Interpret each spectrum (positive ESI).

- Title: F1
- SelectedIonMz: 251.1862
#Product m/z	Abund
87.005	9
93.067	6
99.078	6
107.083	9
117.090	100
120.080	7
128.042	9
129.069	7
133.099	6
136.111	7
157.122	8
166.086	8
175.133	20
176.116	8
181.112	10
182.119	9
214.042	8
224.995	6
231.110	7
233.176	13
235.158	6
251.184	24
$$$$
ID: Likely formula C12H26O5 ([M+H]+, ion C12H27O5+). Estimated probability 0.76. Retention time: 2.4 min.
Structure candidates for C12H26O5 [M+H]+, most likely first: Tetrapropylene glycol, CC(O)COC(C)COC(C)COC(C)CO: 0.20 | CC(O)COC(C)COCC(C)OCC(C)O: 0.05 | none of these: 0.75
Peak assignments: m/z 117.090 C6H13O2+ | m/z 157.122 C9H17O2+ (loss of C3H10O3) | m/z 175.133 C9H19O3+ (loss of C3H8O2) | m/z 251.184 C12H27O5+ precursor

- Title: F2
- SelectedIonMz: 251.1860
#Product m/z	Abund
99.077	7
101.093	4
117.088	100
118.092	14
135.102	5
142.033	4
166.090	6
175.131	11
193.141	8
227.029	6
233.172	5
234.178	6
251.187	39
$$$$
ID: Tentative composition C12H27O5+. This scan alone may not settle the call. Much of the strong signal is not assigned to this ion. Retention time: 2.4 min.

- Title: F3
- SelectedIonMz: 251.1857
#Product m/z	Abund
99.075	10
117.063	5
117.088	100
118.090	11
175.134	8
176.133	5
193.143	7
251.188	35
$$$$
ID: Tentative composition C12H27O5+. This scan alone may not settle the call. Much of the strong signal is not assigned to this ion. Retention time: 2.4 min.

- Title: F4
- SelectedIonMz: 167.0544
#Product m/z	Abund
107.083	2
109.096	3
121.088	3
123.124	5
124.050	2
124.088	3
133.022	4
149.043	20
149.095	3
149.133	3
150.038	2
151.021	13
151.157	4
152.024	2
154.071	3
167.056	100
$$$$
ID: Tentative composition C5H11O6+. This scan alone may not settle the call. Retention time: 2.4 min.

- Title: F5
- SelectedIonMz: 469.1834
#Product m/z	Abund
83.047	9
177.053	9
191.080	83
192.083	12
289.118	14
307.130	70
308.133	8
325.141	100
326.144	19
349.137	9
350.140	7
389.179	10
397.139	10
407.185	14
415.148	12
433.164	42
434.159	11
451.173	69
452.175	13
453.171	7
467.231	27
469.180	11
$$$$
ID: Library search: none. Formula candidates: C22H33N2O5S2+ (78% of fragment height). Mass differences fit 3 H2O to 415.148, C6H10O5 to 307.130, C6H12O6 to 289.118. Retention time: 2.4 min.

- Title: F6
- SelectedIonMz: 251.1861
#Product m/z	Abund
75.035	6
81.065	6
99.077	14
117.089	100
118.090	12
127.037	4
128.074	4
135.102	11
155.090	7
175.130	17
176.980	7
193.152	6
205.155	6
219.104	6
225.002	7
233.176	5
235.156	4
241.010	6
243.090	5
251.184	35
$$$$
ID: Likely formula C12H26O5 ([M+H]+, ion C12H27O5+). Much of the strong signal is not assigned to this ion. Retention time: 2.4 min.

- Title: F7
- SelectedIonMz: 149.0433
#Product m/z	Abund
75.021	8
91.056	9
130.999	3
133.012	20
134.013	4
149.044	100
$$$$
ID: Tentative composition C4H6N4NaO+. This scan alone may not settle the call. Retention time: 2.4 min.

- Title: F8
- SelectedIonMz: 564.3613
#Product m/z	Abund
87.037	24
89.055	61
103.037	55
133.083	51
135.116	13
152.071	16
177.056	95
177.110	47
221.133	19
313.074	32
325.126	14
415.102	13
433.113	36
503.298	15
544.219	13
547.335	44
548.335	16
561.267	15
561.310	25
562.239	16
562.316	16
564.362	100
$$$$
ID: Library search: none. No formula scored well. By mass alone: 152.071 C8H10NO2+, 135.116 C10H15+. Retention time: 2.4 min.

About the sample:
Source: Citrus sinensis
MS platform: maXis 4G
Extract: ethanol (100%)
Material: leaf
Data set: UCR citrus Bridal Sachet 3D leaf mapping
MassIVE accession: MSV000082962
